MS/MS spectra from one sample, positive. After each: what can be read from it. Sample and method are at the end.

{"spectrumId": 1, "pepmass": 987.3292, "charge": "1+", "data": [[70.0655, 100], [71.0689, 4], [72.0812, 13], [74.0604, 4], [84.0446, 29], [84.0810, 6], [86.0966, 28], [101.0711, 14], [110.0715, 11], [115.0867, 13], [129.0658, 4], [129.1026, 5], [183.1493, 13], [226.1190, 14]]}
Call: Small ions: 129.1026 C6H13N2O+, 115.0867 C5H11N2O+, 110.0715 C5H8N3+, 101.0711 C4H9N2O+, 86.0966 C5H12N+, 84.0810 C5H10N+, 84.0446 C4H6NO+, 72.0812 C4H10N+, 70.0655 C4H8N+. Often a marker: 86.0966 (leucine or isoleucine immonium), 84.0446 (glutamate or glutamine fragment), 70.0655 (proline immonium); isomers are possible. It comes off at 4.2 min.

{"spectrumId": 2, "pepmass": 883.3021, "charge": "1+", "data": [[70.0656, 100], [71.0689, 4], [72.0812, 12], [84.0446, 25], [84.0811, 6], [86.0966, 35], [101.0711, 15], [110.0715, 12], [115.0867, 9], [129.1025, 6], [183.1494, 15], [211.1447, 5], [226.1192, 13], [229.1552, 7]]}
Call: Small ions: 129.1025 C6H13N2O+, 115.0867 C5H11N2O+, 110.0715 C5H8N3+, 101.0711 C4H9N2O+, 86.0966 C5H12N+, 84.0811 C5H10N+, 84.0446 C4H6NO+, 72.0812 C4H10N+, 70.0656 C4H8N+. Often a marker: 86.0966 (leucine or isoleucine immonium), 84.0446 (glutamate or glutamine fragment), 70.0656 (proline immonium); isomers are possible. It comes off at 3.7 min.

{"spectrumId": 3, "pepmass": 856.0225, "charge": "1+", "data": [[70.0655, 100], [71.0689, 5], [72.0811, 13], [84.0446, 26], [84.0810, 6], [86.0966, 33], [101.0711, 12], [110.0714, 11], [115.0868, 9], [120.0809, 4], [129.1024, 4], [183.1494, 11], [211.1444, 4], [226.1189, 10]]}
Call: Small ions: 115.0868 C5H11N2O+, 110.0714 C5H8N3+, 101.0711 C4H9N2O+, 86.0966 C5H12N+, 84.0810 C5H10N+, 84.0446 C4H6NO+, 72.0811 C4H10N+, 70.0655 C4H8N+. Often a marker: 86.0966 (leucine or isoleucine immonium), 84.0446 (glutamate or glutamine fragment), 70.0655 (proline immonium); isomers are possible. It comes off at 3.7 min.

{"spectrumId": 4, "pepmass": 587.3592, "charge": "1+", "data": [[56.0501, 22, "C3H6N+"], [70.0655, 100, "C4H8N+"], [72.0811, 86, "C4H10N+"], [84.0810, 25, "C5H10N+"], [104.0529, 90, "C4H10NS+"], [129.1024, 53, "C6H13N2O+"], [130.0865, 20, "C6H12NO2+"], [147.1130, 43, "C6H15N2O2+"], [169.1336, 57, "C9H17N2O+"], [197.1286, 53, "C10H17N2O2+"], [201.1060, 26, "C9H17N2OS+"], [229.1007, 26], [260.1973, 35, "C12H26N3O3+"], [328.1696, 59, "C15H26N3O3S+"]]}
Call: C27H51N6O6S+; most likely C27H50N6O6S as [M+H]+. No structure assigned. Estimated probability 0.77. It comes off at 1.5 min.
Structure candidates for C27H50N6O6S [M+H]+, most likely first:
  CSCCC(NC(=O)C1CCCN1C(=O)C(N)C(C)C)C(=O)NC(CC(C)C)C(=O)NC(CCCCN)C(=O)O: 22%
  CSCCC(NC(=O)C1CCCN1C(=O)C(N)C(C)C)C(=O)NC(CCCCN)C(=O)NC(CC(C)C)C(=O)O (in silico): 3%
  other: 75%

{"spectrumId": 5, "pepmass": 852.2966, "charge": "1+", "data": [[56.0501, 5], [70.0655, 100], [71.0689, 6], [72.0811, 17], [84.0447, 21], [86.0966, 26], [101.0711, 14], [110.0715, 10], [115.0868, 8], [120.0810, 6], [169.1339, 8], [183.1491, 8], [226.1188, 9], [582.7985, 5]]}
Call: Small ions: 169.1339 C9H17N2O+, 120.0810 C8H10N+, 115.0868 C5H11N2O+, 110.0715 C5H8N3+, 101.0711 C4H9N2O+, 86.0966 C5H12N+, 84.0447 C4H6NO+, 72.0811 C4H10N+, 70.0655 C4H8N+. Often a marker: 86.0966 (leucine or isoleucine immonium), 84.0447 (glutamate or glutamine fragment), 70.0655 (proline immonium); isomers are possible. It comes off at 3.9 min.

{"spectrumId": 6, "pepmass": 154.0865, "charge": "1+", "data": [[51.9406, 8], [58.0657, 13, "C3H8N+"], [59.0735, 16], [67.0546, 7, "C5H7+"], [80.0497, 10, "C5H6N+"], [85.9457, 10], [107.0605, 8], [108.0445, 100, "C6H6NO+"], [113.9638, 9], [125.0711, 27], [126.0551, 75, "C6H8NO2+"], [130.0169, 14], [136.0760, 14, "C8H10NO+"], [154.0863, 21, "C8H12NO2+ precursor"]]}
Call: Tentative composition C8H12NO2+. This ion alone may not settle the call. Estimated probability 0.80. It comes off at 8.5 min.

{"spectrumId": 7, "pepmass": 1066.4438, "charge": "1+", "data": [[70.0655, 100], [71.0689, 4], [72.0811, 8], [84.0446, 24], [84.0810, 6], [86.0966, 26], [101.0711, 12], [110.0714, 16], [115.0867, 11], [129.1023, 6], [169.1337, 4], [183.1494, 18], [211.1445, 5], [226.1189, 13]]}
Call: Small ions: 129.1023 C6H13N2O+, 115.0867 C5H11N2O+, 110.0714 C5H8N3+, 101.0711 C4H9N2O+, 86.0966 C5H12N+, 84.0810 C5H10N+, 84.0446 C4H6NO+, 72.0811 C4H10N+, 70.0655 C4H8N+. Often a marker: 110.0714 (histidine immonium), 86.0966 (leucine or isoleucine immonium), 84.0446 (glutamate or glutamine fragment); isomers are possible. It comes off at 3.7 min.

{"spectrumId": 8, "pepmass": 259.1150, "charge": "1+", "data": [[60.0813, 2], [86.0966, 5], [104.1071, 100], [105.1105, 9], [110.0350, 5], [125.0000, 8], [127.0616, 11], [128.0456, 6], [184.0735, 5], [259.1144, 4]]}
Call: Small ions: 104.1071 C5H14NO+, 86.0966 C5H12N+. Often a marker: 104.1071 (choline); isomers are possible. It comes off at 0.3 min.

{"spectrumId": 9, "pepmass": 880.5916, "charge": "1+", "data": [[55.0548, 19, "C4H7+"], [57.0705, 38, "C4H9+"], [67.0547, 50, "C5H7+"], [69.0702, 26, "C5H9+"], [71.0859, 28, "C5H11+"], [81.0702, 87, "C6H9+"], [83.0858, 23, "C6H11+"], [85.1014, 32, "C6H13+"], [95.0857, 100, "C7H11+"], [97.1011, 27, "C7H13+"], [109.1015, 27, "C8H13+"], [123.1172, 22, "C9H15+"], [305.9811, 16], [603.5350, 17, "C39H71O4+"]]}
Call: C45H87NO13P+; most likely C45H83O13P as [M+NH4]+. No structure assigned. Likely class: Glycerophospholipids. Estimated probability 0.88. It comes off at 6.3 min.

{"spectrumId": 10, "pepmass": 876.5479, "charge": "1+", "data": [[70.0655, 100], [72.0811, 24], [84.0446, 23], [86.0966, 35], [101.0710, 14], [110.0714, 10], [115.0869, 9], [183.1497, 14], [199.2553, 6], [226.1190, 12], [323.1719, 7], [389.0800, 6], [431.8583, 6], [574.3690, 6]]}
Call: Small ions: 115.0869 C5H11N2O+, 110.0714 C5H8N3+, 101.0710 C4H9N2O+, 86.0966 C5H12N+, 84.0446 C4H6NO+, 72.0811 C4H10N+, 70.0655 C4H8N+. Often a marker: 86.0966 (leucine or isoleucine immonium), 84.0446 (glutamate or glutamine fragment), 70.0655 (proline immonium); isomers are possible. It comes off at 3.8 min.

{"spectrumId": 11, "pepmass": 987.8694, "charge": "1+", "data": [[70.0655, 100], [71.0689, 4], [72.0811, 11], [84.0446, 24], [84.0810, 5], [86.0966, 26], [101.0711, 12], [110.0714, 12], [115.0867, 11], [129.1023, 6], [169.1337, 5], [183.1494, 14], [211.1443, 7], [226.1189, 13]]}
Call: Small ions: 169.1337 C9H17N2O+, 129.1023 C6H13N2O+, 115.0867 C5H11N2O+, 110.0714 C5H8N3+, 101.0711 C4H9N2O+, 86.0966 C5H12N+, 84.0446 C4H6NO+, 72.0811 C4H10N+, 70.0655 C4H8N+. Often a marker: 86.0966 (leucine or isoleucine immonium), 84.0446 (glutamate or glutamine fragment), 70.0655 (proline immonium); isomers are possible. It comes off at 3.7 min.

{"spectrumId": 12, "pepmass": 215.1394, "charge": "1+", "data": [[55.0548, 9, "C4H7+"], [70.0655, 11, "C4H8N+"], [72.0811, 48, "C4H10N+"], [80.0498, 45, "C5H6N+"], [81.0338, 64, "C5H5O+"], [94.0653, 9, "C6H8N+"], [95.0858, 8, "C7H11+"], [111.0442, 15, "C6H7O2+"], [116.0708, 100, "C5H10NO2+"], [137.0713, 8, "C7H9N2O+"], [155.0704, 18, "C8H11O3+"], [173.0811, 14], [175.0869, 13], [215.1395, 10, "C10H19N2O3+ precursor"]]}
Call: C10H19N2O3+; most likely C10H18N2O3 as [M+H]+. No structure assigned. Likely class: Carboxylic acids and derivatives. Estimated probability 0.90. It comes off at 0.5 min.

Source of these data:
Organism or sample type: Homo sapiens
Instrument: Q Exactive
Material: human milk
